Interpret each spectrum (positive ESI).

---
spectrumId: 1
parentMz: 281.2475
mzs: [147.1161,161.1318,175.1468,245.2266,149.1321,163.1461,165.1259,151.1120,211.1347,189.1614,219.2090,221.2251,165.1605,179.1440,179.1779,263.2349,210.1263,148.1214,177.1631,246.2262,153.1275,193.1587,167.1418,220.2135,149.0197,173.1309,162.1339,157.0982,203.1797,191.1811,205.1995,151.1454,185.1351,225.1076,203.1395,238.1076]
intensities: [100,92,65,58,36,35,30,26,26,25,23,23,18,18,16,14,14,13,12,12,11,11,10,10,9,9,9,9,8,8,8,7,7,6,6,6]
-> Best ion formula, uncertain: C18H33O2+. Possibly formed in the source. Eluted at 278 s.

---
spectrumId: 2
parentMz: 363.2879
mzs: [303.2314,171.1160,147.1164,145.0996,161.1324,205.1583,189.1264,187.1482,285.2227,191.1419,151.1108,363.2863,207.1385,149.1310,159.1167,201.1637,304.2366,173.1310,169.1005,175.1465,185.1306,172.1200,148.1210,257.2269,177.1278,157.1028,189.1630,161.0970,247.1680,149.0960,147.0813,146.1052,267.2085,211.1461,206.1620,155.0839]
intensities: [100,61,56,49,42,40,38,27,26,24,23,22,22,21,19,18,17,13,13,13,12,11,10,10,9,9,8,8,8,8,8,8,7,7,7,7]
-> Composition C21H40NaO3+; not identified further. Another ion of the same compound would help confirm this. Eluted at 279 s.

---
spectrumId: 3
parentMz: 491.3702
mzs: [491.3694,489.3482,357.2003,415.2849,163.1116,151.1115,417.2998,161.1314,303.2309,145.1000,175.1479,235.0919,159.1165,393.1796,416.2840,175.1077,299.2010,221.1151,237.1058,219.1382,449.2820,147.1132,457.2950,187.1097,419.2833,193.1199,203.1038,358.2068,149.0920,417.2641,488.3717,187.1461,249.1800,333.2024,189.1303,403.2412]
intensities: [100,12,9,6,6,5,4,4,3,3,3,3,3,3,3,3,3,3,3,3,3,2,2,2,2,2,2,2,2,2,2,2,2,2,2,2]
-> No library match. Formula: undetermined. Small ions: 163.1116 C11H15O+, 159.1165 C12H15+, 149.0920 C5H13N2O3+. Eluted at 283 s.

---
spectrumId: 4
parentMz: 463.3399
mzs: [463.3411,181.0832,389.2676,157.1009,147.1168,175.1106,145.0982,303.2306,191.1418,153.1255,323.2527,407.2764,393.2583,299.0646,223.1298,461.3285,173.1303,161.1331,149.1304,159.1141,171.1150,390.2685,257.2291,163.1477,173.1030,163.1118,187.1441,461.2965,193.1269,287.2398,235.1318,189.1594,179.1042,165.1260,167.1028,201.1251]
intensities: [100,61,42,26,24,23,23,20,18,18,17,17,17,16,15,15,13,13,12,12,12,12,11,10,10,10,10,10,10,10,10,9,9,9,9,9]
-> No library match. Formula: undetermined. Mass differences fit C4H8 to 407.2764. Small ions: 173.1030 C6H13N4O2+, 163.1118 C11H15O+, 157.1009 C12H13+. Eluted at 285 s.

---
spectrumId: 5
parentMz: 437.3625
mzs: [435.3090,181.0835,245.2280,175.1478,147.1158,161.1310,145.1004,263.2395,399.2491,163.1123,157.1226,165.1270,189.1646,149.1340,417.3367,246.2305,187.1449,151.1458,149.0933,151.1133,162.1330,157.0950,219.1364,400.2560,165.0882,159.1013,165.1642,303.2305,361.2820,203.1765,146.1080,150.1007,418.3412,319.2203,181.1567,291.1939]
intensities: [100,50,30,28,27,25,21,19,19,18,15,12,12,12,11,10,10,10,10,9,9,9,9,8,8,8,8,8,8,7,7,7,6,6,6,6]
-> Composition C27H49O4+; not identified further. Eluted at 287 s.

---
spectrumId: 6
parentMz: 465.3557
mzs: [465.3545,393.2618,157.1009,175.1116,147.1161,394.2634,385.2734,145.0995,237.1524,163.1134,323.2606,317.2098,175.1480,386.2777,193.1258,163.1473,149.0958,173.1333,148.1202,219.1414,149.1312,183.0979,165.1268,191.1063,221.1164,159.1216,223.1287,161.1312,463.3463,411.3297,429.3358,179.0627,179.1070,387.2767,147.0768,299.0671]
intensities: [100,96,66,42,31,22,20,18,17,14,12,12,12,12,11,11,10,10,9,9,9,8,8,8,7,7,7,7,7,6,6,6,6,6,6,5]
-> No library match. Candidate ion formulas, none certain: C28H49O5+ 0.22. Small ions: 157.1009 C12H13+, 149.0958 C10H13O+. Eluted at 290 s.

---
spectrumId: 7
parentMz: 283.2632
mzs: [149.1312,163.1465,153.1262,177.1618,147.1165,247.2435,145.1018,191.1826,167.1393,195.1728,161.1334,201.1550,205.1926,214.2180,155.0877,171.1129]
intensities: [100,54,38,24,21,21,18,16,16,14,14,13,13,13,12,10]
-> Composition C18H35O2+; not identified further. This scan alone may not settle the call. Eluted at 299 s.

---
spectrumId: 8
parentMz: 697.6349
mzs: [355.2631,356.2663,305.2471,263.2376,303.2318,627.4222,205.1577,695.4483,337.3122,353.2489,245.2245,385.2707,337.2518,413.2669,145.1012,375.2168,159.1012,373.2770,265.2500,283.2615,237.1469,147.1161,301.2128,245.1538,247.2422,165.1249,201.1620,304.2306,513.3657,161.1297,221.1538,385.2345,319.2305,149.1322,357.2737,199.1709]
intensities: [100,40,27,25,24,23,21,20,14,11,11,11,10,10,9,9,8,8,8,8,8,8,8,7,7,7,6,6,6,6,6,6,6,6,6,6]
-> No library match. Formula: undetermined. Small ions: 159.1012 C8H15O3+. Eluted at 303 s.

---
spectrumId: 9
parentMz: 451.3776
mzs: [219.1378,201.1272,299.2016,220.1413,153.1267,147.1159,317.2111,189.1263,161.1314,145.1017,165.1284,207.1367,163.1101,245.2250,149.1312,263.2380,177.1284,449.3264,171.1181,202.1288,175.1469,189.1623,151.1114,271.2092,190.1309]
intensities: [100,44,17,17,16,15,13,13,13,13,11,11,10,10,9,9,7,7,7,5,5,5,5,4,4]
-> Best ion formula, uncertain: C28H51O4+. Estimated probability 0.80. Eluted at 305 s.

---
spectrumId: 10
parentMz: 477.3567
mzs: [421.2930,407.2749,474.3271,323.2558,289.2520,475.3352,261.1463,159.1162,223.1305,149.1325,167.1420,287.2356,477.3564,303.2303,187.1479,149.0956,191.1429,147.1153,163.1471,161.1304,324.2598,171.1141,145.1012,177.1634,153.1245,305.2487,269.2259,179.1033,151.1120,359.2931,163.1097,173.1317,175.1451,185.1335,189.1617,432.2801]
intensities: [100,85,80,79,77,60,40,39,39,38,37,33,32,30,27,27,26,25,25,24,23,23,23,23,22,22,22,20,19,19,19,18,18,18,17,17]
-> Best ion formula, uncertain: C29H49O5+. Eluted at 305 s.

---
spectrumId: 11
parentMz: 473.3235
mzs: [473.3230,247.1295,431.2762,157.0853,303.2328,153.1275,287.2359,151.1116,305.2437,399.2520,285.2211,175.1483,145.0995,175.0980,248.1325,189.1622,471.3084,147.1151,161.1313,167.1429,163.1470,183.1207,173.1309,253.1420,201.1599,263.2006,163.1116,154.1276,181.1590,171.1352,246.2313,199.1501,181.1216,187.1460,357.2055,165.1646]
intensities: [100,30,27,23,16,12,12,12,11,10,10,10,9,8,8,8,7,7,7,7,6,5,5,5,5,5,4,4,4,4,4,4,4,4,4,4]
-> Ion C27H46NaO5+, likely [M+Na]+ of C27H46O5; structure open. This scan alone may not settle the call. Estimated probability 0.87. Eluted at 306 s.

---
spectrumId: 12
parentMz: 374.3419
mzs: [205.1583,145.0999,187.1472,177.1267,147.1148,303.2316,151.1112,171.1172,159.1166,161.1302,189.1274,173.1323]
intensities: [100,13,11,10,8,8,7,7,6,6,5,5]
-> Best ion formula, uncertain: C25H44NO+. Estimated probability 0.67. Eluted at 308 s.

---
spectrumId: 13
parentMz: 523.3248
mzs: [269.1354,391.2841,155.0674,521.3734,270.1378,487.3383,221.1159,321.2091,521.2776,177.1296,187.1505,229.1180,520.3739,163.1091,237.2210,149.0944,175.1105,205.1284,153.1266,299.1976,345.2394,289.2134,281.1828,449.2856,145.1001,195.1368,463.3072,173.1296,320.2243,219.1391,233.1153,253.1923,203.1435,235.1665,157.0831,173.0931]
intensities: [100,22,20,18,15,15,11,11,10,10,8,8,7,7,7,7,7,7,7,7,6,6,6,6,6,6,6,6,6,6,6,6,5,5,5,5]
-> [M+Na]+ of C27H48O8; a weak lead is 2,3-diacetyloxypropyl 12-acetyloxyoctadecanoate, CCCCCCC(CCCCCCCCCCC(=O)OCC(COC(C)=O)OC(C)=O)OC(C)=O or something close to it. This scan alone may not settle the call. Estimated probability 0.51. Eluted at 309 s.
Candidates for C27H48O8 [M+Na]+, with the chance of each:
- 2,3-diacetyloxypropyl 12-acetyloxyoctadecanoate, CCCCCCC(CCCCCCCCCCC(=O)OCC(COC(C)=O)OC(C)=O)OC(C)=O (0.34)
- 1,3-diacetyloxypropan-2-yl 12-acetyloxyoctadecanoate, CCCCCCC(CCCCCCCCCCC(=O)OC(COC(C)=O)COC(C)=O)OC(C)=O (0.06)
- CCCCCCCC(CCCCCCCCCC(=O)OCC(COC(C)=O)OC(C)=O)OC(C)=O (0.06)
- 2,3-diacetyloxypropyl 3-acetyloxyoctadecanoate, CCCCCCCCCCCCCCCC(CC(=O)OCC(COC(C)=O)OC(C)=O)OC(C)=O (0.03)
- something else (0.51)

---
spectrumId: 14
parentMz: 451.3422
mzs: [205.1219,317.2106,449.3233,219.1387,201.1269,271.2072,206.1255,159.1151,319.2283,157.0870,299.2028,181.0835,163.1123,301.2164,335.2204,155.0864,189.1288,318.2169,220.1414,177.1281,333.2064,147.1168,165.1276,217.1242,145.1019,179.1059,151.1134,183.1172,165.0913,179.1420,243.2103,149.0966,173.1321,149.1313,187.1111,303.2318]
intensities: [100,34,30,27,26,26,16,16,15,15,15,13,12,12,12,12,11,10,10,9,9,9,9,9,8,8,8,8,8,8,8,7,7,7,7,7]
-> Best ion formula, uncertain: C27H47O5+. Eluted at 311 s.

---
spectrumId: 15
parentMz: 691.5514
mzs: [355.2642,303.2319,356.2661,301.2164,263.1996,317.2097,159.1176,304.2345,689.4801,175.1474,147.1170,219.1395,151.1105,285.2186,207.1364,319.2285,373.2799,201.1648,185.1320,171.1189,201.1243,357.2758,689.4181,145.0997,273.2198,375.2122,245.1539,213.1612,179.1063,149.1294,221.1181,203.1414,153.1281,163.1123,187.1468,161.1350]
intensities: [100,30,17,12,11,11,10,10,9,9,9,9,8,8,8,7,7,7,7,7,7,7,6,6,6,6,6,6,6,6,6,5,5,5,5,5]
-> Best ion formula, uncertain: C42H75O7+. This scan alone may not settle the call. Eluted at 320 s.

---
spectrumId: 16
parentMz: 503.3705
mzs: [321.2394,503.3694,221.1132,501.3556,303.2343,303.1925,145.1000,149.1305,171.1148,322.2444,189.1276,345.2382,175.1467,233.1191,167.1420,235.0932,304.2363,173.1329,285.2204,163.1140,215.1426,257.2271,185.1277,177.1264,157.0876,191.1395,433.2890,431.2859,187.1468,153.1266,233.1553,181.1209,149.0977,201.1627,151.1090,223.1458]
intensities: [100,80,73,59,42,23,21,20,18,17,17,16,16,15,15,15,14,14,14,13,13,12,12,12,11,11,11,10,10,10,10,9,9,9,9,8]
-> Best ion formula, uncertain: C31H51O5+. This scan alone may not settle the call. Eluted at 320 s.

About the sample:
MS platform: maXis
Material: synthetic acyl ester mixture with fatty acid C20:3
Method: LC-MS/MS, maXis Q-ToF, positive mode
Run type: standard
Study: Synthetic mixtures of acyl esters
